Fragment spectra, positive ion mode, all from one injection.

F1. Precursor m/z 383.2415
55.054, 25 (C4H7+); 60.081, 10; 67.054, 74 (C5H7+); 69.070, 20 (C5H9+); 79.054, 32 (C6H7+); 81.070, 100 (C6H9+); 83.085, 16 (C6H11+); 93.070, 42 (C7H9+); 95.085, 83 (C7H11+); 105.070, 29 (C8H9+); 107.085, 28 (C8H11+); 109.101, 27 (C8H13+); 119.085, 22 (C9H11+); 121.101, 32 (C9H13+); 123.117, 14 (C9H15+); 131.086, 12 (C10H11+); 133.101, 16 (C10H13+); 135.117, 20 (C10H15+); 145.101, 18 (C11H13+); 149.133, 11 (C11H17+); 159.117, 11 (C12H15+); 161.133, 11 (C12H17+); 243.210, 10 (C18H27+); 261.221, 22 (C18H29O+); 279.234, 10; 347.222, 27 (C21H31O4+ (2 H2O lost)); 365.231, 33 (C21H33O5+ (H2O lost)); 383.240, 32 (C21H35O6+ (precursor))
ID: The ion is C21H35O6+. A better scan would help confirm this. (p = 0.97). Retention time: 333 s.

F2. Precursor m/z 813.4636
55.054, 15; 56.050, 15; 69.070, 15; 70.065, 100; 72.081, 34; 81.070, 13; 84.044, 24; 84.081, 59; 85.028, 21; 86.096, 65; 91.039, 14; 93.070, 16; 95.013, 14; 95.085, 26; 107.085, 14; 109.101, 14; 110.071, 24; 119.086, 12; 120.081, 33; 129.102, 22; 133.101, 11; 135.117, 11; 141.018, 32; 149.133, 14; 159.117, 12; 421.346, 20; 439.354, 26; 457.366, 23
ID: By mass alone: 159.117 C12H15+, 149.133 C11H17+, 141.018 C6H5O4+, 135.117 C10H15+, 133.101 C10H13+, 129.102 C6H13N2O+, 120.081 C8H10N+, 119.086 C9H11+, 110.071 C5H8N3+, 109.101 C8H13+, 107.085 C8H11+, 95.085 C7H11+, 95.013 C5H3O2+, 93.070 C7H9+, 91.039 C3H7O3+, 86.096 C5H12N+, 85.028 C4H5O2+, 84.081 C5H10N+, 84.044 C4H6NO+, 81.070 C6H9+, 72.081 C4H10N+, 70.065 C4H8N+, 69.070 C5H9+, 56.050 C3H6N+, 55.054 C4H7+. Possible markers: 120.081 (phenylalanine immonium), 110.071 (histidine immonium), 84.081 (lysine or pipecolate immonium). Retention time: 312 s.

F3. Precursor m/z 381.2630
55.054, 15 (C4H7+); 67.054, 7 (C5H7+); 69.070, 10 (C5H9+); 70.065, 7; 71.086, 5 (C5H11+); 72.081, 7; 81.070, 4; 83.086, 31 (C6H11+); 87.026, 5; 91.054, 7 (C7H7+); 93.070, 7 (C7H9+); 95.049, 8 (C6H7O+); 95.085, 6 (C7H11+); 105.033, 84 (C7H5O+); 105.070, 3; 111.080, 10 (C7H11O+); 114.037, 41; 116.070, 6; 119.085, 5 (C9H11+); 131.086, 4 (C10H11+); 133.101, 4; 160.043, 100; 175.096, 12 (C8H15O4+); 206.027, 3; 209.117, 8 (C12H17O3+); 321.088, 3; 345.242, 11 (C22H33O3+ (2 H2O lost)); 349.084, 7
ID: Ion formula probably C22H37O5+. A better scan would help confirm this. (p = 0.70). Retention time: 332 s.

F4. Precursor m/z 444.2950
56.050, 5 (C3H6N+); 67.054, 10 (C5H7+); 79.054, 2; 81.070, 9 (C6H9+); 84.044, 100 (C4H6NO+); 85.028, 2; 91.054, 3; 91.064, 2; 95.085, 11 (C7H11+); 102.055, 30 (C4H8NO2+); 109.101, 2; 113.096, 2; 119.086, 3; 123.116, 2; 130.050, 89 (C5H8NO3+); 131.085, 2; 148.060, 58 (C5H10NO4+); 165.091, 3; 261.222, 3; 279.231, 24 (C18H31O2+); 297.242, 5 (C18H33O3+); 426.278, 2; 444.295, 4 (C23H42NO7+ (precursor))
ID: Tentatively 2-(17-carboxyheptadecanoylamino)pentanedioic acid, O=C(O)CCCCCCCCCCCCCCCCC(=O)NC(CCC(=O)O)C(=O)O or a related isomer (C23H41NO7, [M+H]+). Likely class: Carboxylic acids and derivatives. (p = 0.52). Retention time: 338 s.
Ranked candidates for C23H41NO7 [M+H]+: 2-(17-carboxyheptadecanoylamino)pentanedioic acid, O=C(O)CCCCCCCCCCCCCCCCC(=O)NC(CCC(=O)O)C(=O)O, p=0.17; O=C(O)CCC(NC(=O)CCCCCCCC1OC1CCCCCCCCO)C(=O)O (in silico), p=0.05; CCCCCCC(O)CC1OC1CCCCCCCC(=O)NC(CCC(=O)O)C(=O)O (in silico), p=0.04; none of these, p=0.74

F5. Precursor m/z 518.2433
57.034, 3; 60.081, 14 (C3H10N+); 67.054, 4; 81.070, 4; 85.028, 86 (C4H5O2+); 93.070, 3; 95.085, 4; 105.070, 4; 107.085, 3; 123.044, 45 (C7H7O2+); 126.022, 22 (C2H8NO3S+); 128.018, 9; 133.101, 3; 144.102, 3; 145.101, 2; 149.060, 3; 159.116, 4; 163.075, 5 (C10H11O2+); 184.073, 6; 249.183, 2; 277.179, 13 (C17H25O3+); 338.254, 5 (C16H36NO6+); 379.209, 3; 438.284, 100 (C24H40NO6+ (SO3 lost)); 463.268, 8; 464.269, 6; 481.280, 6; 482.280, 4
ID: Ion C24H40NO9S+, likely [M+H]+ of C24H39NO9S; structure open. Likely class: Fatty Acyls. (p = 0.90). Retention time: 315 s.
Ranked candidates for C24H39NO9S [M+H]+: C[N+](C)(C)CC(CC(=O)[O-])OC(=O)CCCCCCCCCCc1cc(O)cc(OS(=O)(=O)O)c1 (in silico), p=0.16; none of these, p=0.84

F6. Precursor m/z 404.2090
55.055, 9 (C4H7+); 67.054, 29 (C5H7+); 71.085, 27 (C5H11+); 76.021, 41 (C2H6NS+); 79.054, 26 (C6H7+); 81.070, 85 (C6H9+); 91.054, 8 (C7H7+); 93.070, 15 (C7H9+); 95.085, 57 (C7H11+); 99.080, 31 (C6H11O+); 105.070, 9 (C8H9+); 107.086, 14 (C8H11+); 114.037, 12 (C5H8NS+); 118.032, 14 (C4H8NOS+); 122.027, 94 (C3H8NO2S+); 123.080, 43 (C8H11O+); 130.050, 33 (C5H8NO3+); 141.091, 49 (C8H13O2+); 157.076, 16; 160.043, 16 (C6H10NO2S+); 164.037, 100 (C5H10NO3S+); 177.164, 18 (C13H21+); 195.174, 13 (C13H23O+); 205.157, 11; 223.169, 42 (C14H23O2+); 241.179, 14 (C14H25O3+); 245.093, 17; 358.201, 13
ID: Ion C19H34NO6S+, likely [M+H]+ of C19H33NO6S; structure open. Likely class: Carboxylic acids and derivatives. (p = 0.82). Retention time: 343 s.

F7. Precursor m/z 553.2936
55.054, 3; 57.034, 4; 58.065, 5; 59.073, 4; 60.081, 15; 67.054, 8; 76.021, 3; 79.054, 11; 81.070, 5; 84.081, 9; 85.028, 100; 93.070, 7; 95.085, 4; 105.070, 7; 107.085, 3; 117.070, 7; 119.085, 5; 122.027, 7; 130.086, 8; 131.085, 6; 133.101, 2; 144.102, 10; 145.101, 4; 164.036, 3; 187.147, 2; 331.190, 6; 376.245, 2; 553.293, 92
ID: Formula candidates: C28H45N2O7S+ (score 0.64, explains 100%). Assuming C28H45N2O7S+: fragments: 331.190 C20H27O4+, 144.102 C7H14NO2+, 131.085 C10H11+, 130.086 C6H12NO2+, 122.027 C3H8NO2S+, 119.085 C9H11+, 117.070 C9H9+, 105.070 C8H9+, 93.070 C7H9+, 85.028 C4H5O2+, 84.081 C5H10N+, 81.070 C6H9+, 79.054 C6H7+, 67.054 C5H7+, 60.081 C3H10N+, 58.065 C3H8N+, 57.034 C3H5O+. Retention time: 338 s.

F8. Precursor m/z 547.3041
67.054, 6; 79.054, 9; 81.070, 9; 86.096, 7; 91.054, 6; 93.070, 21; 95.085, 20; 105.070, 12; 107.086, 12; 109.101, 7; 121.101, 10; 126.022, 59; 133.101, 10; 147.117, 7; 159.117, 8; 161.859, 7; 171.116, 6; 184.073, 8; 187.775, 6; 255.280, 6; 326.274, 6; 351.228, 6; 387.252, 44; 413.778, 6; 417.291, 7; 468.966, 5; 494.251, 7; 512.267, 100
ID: Losses from the precursor: H2O + NH3 to 512.267. By mass alone: 171.116 C13H15+, 133.101 C10H13+, 121.101 C9H13+, 109.101 C8H13+, 107.086 C8H11+, 105.070 C8H9+, 95.085 C7H11+, 93.070 C7H9+, 91.054 C7H7+, 86.096 C5H12N+, 81.070 C6H9+, 79.054 C6H7+, 67.054 C5H7+. Formula candidates: C26H47N2O8S+ (score 0.38, explains 86%). Retention time: 326 s.

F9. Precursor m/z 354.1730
55.054, 27 (C4H7+); 69.033, 8 (C4H5O+); 71.086, 7 (C5H11+); 79.054, 12 (C6H7+); 81.070, 14 (C6H9+); 83.049, 22 (C5H7O+); 91.054, 12 (C7H7+); 93.070, 41 (C7H9+); 99.081, 9 (C6H11O+); 101.060, 34 (C5H9O2+); 105.070, 8 (C8H9+); 107.085, 28 (C8H11+); 109.101, 8 (C8H13+); 111.044, 21 (C6H7O2+); 119.086, 9 (C9H11+); 121.101, 11 (C9H13+); 122.027, 14 (C3H8NO2S+); 129.055, 9 (C6H9O3+); 131.085, 12 (C10H11+); 133.101, 92 (C10H13+); 135.080, 11 (C9H11O+); 137.096, 63 (C9H13O+); 149.133, 8 (C11H17+); 164.038, 10 (C5H10NO3S+); 173.132, 10 (C13H17+); 189.164, 15 (C14H21+); 191.143, 100 (C13H19O+); 207.174, 15 (C14H23O+)
ID: Ion C18H28NO4S+, likely [M+H]+ of C18H27NO4S; structure open. (p = 0.80). Retention time: 327 s.

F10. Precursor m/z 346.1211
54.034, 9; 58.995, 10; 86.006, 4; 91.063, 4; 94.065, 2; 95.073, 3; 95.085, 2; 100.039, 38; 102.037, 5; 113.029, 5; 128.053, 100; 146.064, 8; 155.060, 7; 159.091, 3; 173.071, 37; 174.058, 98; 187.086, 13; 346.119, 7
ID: Formula candidates: C17H20N3O3S+ (score 0.87, explains 96%). The first would be C17H19N3O3S as [M+H]+. Assuming C17H20N3O3S+: peaks explained: 187.086 C11H11N2O+, 174.058 C7H12NO2S+, 173.071 C10H9N2O+, 155.060 C10H7N2+, 146.064 C6H12NOS+, 128.053 C6H10NS+, 102.037 C4H8NS+, 100.039 C4H6NO2+, 86.006 C3H4NS+, 58.995 C2H3S+, 54.034 C3H4N+. Retention time: 319 s.

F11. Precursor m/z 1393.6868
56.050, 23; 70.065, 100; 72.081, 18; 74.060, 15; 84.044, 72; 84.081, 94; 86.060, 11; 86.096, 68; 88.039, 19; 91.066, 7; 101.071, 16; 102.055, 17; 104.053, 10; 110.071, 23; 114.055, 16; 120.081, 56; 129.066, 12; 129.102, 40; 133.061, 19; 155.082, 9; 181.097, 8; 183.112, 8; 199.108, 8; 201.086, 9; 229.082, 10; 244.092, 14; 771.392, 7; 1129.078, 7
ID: By mass alone: 155.082 C7H11N2O2+, 129.102 C6H13N2O+, 129.066 C5H9N2O2+, 120.081 C8H10N+, 114.055 C5H8NO2+, 110.071 C5H8N3+, 102.055 C4H8NO2+, 101.071 C4H9N2O+, 88.039 C3H6NO2+, 86.096 C5H12N+, 86.060 C4H8NO+, 84.081 C5H10N+, 84.044 C4H6NO+, 74.060 C3H8NO+, 72.081 C4H10N+, 70.065 C4H8N+, 56.050 C3H6N+. Possible markers: 120.081 (phenylalanine immonium), 110.071 (histidine immonium), 86.096 (leucine or isoleucine immonium). Retention time: 311 s.

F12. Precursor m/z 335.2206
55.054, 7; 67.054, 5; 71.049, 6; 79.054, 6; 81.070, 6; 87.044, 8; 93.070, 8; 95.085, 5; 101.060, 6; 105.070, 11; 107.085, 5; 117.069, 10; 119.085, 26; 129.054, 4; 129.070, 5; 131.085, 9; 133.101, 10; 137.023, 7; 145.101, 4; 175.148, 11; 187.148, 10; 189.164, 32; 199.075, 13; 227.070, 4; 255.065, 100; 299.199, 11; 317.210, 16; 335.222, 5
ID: The ion is C20H31O4+. Retention time: 317 s.

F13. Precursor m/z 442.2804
55.054, 5 (C4H7+); 56.050, 4 (C3H6N+); 67.054, 9 (C5H7+); 69.070, 4; 79.054, 8 (C6H7+); 81.070, 13 (C6H9+); 84.044, 100 (C4H6NO+); 91.054, 5 (C7H7+); 93.070, 10 (C7H9+); 95.085, 9 (C7H11+); 102.055, 24 (C4H8NO2+); 105.070, 4 (C8H9+); 107.085, 7 (C8H11+); 109.101, 4 (C8H13+); 119.085, 4; 121.101, 5 (C9H13+); 124.040, 3; 130.050, 91 (C5H8NO3+); 131.085, 3; 135.117, 5 (C10H15+); 145.028, 4 (C9H5O2+); 145.101, 4; 147.117, 3; 148.060, 58 (C5H10NO4+); 149.132, 3; 177.054, 6 (C10H9O3+); 277.215, 16 (C18H29O2+); 442.280, 3 (C23H40NO7+ (precursor))
ID: Ion C23H40NO7+, likely [M+H]+ of C23H39NO7; structure open. (p = 0.74). Retention time: 330 s.

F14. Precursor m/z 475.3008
67.054, 8 (C5H7+); 69.070, 8 (C5H9+); 72.014, 7; 79.054, 17 (C6H7+); 81.070, 14 (C6H9+); 83.049, 7 (C5H7O+); 86.096, 100 (C5H12N+); 93.070, 24 (C7H9+); 95.033, 6 (C2H7O4+); 95.085, 13 (C7H11+); 107.086, 13 (C8H11+); 131.086, 7 (C10H11+); 132.102, 44 (C6H14NO2+); 133.101, 16 (C10H13+); 135.117, 9 (C10H15+); 138.836, 7; 149.133, 13 (C11H17+); 159.117, 8 (C12H15+); 165.091, 9 (C10H13O2+); 177.128, 9 (C12H17O+); 211.123, 7 (C14H15N2+); 250.781, 7; 262.215, 9; 286.982, 7; 299.138, 37; 308.221, 53 (C18H30NO3+); 326.232, 71 (C18H32NO4+); 431.318, 8
ID: Ion C23H43N2O8+, likely [M+NH4]+ of C23H39NO8; structure open. (p = 0.90). Retention time: 325 s.
Ranked candidates for C23H39NO8 [M+NH4]+: CCC=CCC1C(CC(=O)NC(C(=O)O)C(C)CC)CCC1OC1OCC(O)C(O)C1O (in silico), p=0.10; none of these, p=0.90

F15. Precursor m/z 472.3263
55.054, 4 (C4H7+); 57.034, 3; 60.081, 14 (C3H10N+); 67.054, 12 (C5H7+); 69.070, 4 (C5H9+); 79.054, 6 (C6H7+); 81.070, 14 (C6H9+); 83.085, 2; 84.081, 2; 85.028, 69 (C4H5O2+); 91.054, 3 (C7H7+); 93.070, 6 (C7H9+); 95.085, 11 (C7H11+); 97.101, 3 (C7H13+); 107.086, 5 (C8H11+); 109.101, 8 (C8H13+); 119.086, 3 (C9H11+); 121.101, 5 (C9H13+); 123.117, 3; 125.096, 3 (C8H13O+); 133.101, 3 (C10H13+); 135.117, 2; 144.102, 5 (C7H14NO2+); 145.101, 2; 247.205, 2; 275.200, 4; 293.210, 8 (C18H29O3+); 472.326, 100 (C25H46NO7+ (precursor))
ID: Ion C25H46NO7+, likely [M+H]+ of C25H45NO7; structure open. (p = 0.96). Retention time: 320 s.

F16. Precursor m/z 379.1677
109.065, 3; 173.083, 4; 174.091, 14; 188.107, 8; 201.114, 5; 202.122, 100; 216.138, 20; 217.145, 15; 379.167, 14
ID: Formula candidates: C19H27N2O4S+ (score 0.71, explains 95%). The first would be C19H26N2O4S as [M+H]+. Assuming C19H27N2O4S+: fragment formulas: 216.138 C14H18NO+, 202.122 C13H16NO+, 188.107 C12H14NO+, 174.091 C11H12NO+. Retention time: 328 s.

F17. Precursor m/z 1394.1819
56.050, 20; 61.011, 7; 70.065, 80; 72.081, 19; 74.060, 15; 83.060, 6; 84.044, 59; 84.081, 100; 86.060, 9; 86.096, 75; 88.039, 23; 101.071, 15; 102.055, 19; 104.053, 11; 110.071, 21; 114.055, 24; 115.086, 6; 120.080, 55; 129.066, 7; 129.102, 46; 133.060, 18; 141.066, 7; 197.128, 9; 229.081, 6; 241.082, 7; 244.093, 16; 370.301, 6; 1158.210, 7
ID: By mass alone: 141.066 C6H9N2O2+, 129.102 C6H13N2O+, 129.066 C5H9N2O2+, 120.080 C8H10N+, 115.086 C5H11N2O+, 114.055 C5H8NO2+, 110.071 C5H8N3+, 102.055 C4H8NO2+, 101.071 C4H9N2O+, 88.039 C3H6NO2+, 86.096 C5H12N+, 86.060 C4H8NO+, 84.081 C5H10N+, 84.044 C4H6NO+, 83.060 C4H7N2+, 74.060 C3H8NO+, 72.081 C4H10N+, 70.065 C4H8N+, 56.050 C3H6N+. Possible markers: 120.080 (phenylalanine immonium), 110.071 (histidine immonium), 86.096 (leucine or isoleucine immonium). Retention time: 313 s.

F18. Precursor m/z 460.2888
55.055, 5 (C4H7+); 67.054, 9 (C5H7+); 69.070, 5 (C5H9+); 70.065, 8 (C4H8N+); 79.054, 6 (C6H7+); 81.070, 8 (C6H9+); 83.086, 5 (C6H11+); 84.044, 100 (C4H6NO+); 85.028, 6 (C4H5O2+); 86.096, 10 (C5H12N+); 91.070, 7; 93.070, 11 (C7H9+); 95.085, 7 (C7H11+); 102.055, 26 (C4H8NO2+); 105.070, 5 (C8H9+); 116.071, 26 (C5H10NO2+); 120.081, 81 (C8H10N+); 121.101, 6 (C9H13+); 126.022, 16; 130.050, 77 (C5H8NO3+); 148.060, 47 (C5H10NO4+); 170.117, 9 (C9H16NO2+); 198.112, 5 (C10H16NO3+); 208.064, 6; 263.138, 10; 277.216, 11 (C18H29O2+); 295.227, 12 (C18H31O3+); 335.236, 10
ID: Ion C23H42NO8+, likely [M+H]+ of C23H41NO8; structure open. (p = 0.83). Retention time: 314 s.

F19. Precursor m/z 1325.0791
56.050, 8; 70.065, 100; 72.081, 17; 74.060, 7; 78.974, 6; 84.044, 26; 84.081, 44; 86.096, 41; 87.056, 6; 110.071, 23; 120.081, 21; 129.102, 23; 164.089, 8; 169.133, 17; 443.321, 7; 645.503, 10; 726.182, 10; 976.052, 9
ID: By mass alone: 169.133 C9H17N2O+, 129.102 C6H13N2O+, 120.081 C8H10N+, 110.071 C5H8N3+, 87.056 C3H7N2O+, 86.096 C5H12N+, 84.081 C5H10N+, 84.044 C4H6NO+, 74.060 C3H8NO+, 72.081 C4H10N+, 70.065 C4H8N+, 56.050 C3H6N+. Possible markers: 120.081 (phenylalanine immonium), 110.071 (histidine immonium), 86.096 (leucine or isoleucine immonium). Retention time: 310 s.

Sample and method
Organism or sample type: Mus musculus
Instrument: Q Exactive
Extract: 70% methanol
Material: cecum
Project: BAAT knockout mouse metabolome
Accession: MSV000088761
